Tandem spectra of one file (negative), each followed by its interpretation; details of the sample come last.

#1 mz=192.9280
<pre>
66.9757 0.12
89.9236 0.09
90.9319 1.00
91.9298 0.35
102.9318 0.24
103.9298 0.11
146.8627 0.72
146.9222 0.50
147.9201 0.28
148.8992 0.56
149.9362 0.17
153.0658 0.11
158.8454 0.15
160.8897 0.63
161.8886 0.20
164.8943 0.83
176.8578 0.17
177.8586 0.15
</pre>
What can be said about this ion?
Reads as inorganic or metal-containing ion. The spectrum may be mixed. RT 1904 s. Collision energy 21.5.

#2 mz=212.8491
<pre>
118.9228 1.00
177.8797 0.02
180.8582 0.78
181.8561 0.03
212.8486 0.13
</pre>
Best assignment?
Reads as inorganic or metal-containing ion. The spectrum may be mixed. RT 1905 s. Collision energy 21.5.

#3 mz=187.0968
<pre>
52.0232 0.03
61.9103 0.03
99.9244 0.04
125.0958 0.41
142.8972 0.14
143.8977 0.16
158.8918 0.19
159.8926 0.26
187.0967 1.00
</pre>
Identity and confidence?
Reads as inorganic or metal-containing ion. A better scan would help confirm this. RT 1905 s. Collision energy 21.5.

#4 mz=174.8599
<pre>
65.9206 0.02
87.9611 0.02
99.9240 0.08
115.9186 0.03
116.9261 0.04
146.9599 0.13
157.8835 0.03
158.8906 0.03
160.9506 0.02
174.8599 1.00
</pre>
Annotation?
Reads as inorganic or metal-containing ion. RT 1905 s. Collision energy 21.5.

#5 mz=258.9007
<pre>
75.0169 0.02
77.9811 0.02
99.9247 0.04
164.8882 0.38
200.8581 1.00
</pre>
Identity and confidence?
Reads as inorganic or metal-containing ion. A better scan would help confirm this. RT 1906 s. Collision energy 21.5.

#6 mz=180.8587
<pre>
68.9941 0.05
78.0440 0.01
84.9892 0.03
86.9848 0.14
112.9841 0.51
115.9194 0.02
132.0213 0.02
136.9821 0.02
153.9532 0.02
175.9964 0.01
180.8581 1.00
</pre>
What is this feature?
Reads as inorganic or metal-containing ion. The spectrum may be mixed. RT 1906 s. Collision energy 21.5.

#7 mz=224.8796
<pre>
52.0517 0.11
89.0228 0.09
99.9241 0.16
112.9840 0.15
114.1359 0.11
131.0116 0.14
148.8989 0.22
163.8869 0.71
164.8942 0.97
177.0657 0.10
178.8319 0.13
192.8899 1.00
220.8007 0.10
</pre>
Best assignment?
Reads as inorganic or metal-containing ion. RT 1906 s. Collision energy 21.5.

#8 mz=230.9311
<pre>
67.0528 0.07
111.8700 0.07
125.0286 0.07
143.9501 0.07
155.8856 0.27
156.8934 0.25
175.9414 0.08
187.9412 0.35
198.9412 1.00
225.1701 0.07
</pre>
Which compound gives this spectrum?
Reads as inorganic or metal-containing ion. RT 1906 s. Collision energy 21.5.

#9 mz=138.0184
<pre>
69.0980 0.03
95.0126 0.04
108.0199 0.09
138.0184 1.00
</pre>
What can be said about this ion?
Reads as inorganic or metal-containing ion. A better scan would help confirm this. RT 1908 s. Collision energy 21.5.

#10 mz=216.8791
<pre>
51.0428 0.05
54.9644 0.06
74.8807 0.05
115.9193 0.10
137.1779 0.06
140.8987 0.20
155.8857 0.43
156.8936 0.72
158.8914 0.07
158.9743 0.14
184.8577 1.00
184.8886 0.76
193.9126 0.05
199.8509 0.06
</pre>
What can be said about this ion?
Reads as inorganic or metal-containing ion. RT 1908 s. Collision energy 21.5.

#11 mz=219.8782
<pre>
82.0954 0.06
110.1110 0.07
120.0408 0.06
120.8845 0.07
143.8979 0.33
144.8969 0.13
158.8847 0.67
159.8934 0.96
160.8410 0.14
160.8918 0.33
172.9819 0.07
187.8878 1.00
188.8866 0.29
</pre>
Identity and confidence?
Reads as inorganic or metal-containing ion. RT 1908 s. Collision energy 21.5.

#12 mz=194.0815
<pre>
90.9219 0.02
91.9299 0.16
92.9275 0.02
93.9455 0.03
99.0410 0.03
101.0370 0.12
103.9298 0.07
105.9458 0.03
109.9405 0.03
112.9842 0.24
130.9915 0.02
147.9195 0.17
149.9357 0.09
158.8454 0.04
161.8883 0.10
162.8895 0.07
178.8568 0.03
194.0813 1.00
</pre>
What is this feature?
Reads as inorganic or metal-containing ion. A better scan would help confirm this. The spectrum may be mixed. RT 1908 s. Collision energy 21.5.

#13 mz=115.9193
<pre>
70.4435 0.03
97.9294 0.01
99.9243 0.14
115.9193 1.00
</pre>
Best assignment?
Reads as inorganic or metal-containing ion. A better scan would help confirm this. RT 1909 s. Collision energy 21.5.

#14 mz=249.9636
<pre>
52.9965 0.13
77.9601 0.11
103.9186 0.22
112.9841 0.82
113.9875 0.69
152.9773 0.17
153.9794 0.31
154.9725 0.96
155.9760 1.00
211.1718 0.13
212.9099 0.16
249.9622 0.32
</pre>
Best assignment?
Reads as inorganic or metal-containing ion. RT 1910 s. Collision energy 21.5.

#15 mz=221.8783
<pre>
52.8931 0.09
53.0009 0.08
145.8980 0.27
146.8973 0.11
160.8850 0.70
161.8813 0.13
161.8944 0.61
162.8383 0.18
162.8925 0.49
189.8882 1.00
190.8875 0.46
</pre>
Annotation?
Reads as inorganic or metal-containing ion. RT 1910 s. Collision energy 21.5.

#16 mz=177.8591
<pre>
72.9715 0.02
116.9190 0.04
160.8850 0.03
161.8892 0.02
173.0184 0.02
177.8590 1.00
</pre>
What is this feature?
Reads as inorganic or metal-containing ion. RT 1910 s. Collision energy 21.5.

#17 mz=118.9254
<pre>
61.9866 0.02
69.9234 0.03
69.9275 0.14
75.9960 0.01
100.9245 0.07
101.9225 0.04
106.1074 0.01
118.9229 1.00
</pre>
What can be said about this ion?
Reads as inorganic or metal-containing ion. The spectrum may be mixed. RT 1912 s. Collision energy 21.5.

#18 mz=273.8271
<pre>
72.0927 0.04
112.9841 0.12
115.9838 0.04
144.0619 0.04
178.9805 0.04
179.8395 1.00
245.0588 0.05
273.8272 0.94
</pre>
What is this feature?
Reads as inorganic or metal-containing ion. A better scan would help confirm this. RT 1912 s. Collision energy 21.5.

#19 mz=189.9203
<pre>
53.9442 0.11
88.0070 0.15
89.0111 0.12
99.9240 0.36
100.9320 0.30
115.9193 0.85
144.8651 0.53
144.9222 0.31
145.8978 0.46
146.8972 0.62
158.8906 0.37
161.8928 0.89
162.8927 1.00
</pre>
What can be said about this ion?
Reads as inorganic or metal-containing ion. RT 1912 s. Collision energy 21.5.

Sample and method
Species: Solanum lycopersicum
Acquired on: Thermo Q Exactive Plus Orbitrap
Study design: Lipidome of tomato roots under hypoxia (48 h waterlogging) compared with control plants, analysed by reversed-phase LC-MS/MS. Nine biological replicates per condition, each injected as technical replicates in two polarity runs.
Sample: method: C30 reversed phase, negative mode; treatment: hypoxia (48 h waterlogging); strain: Moneymaker; material: roots; extract: isopropanol/chloroform/methanol lipid extraction
Project: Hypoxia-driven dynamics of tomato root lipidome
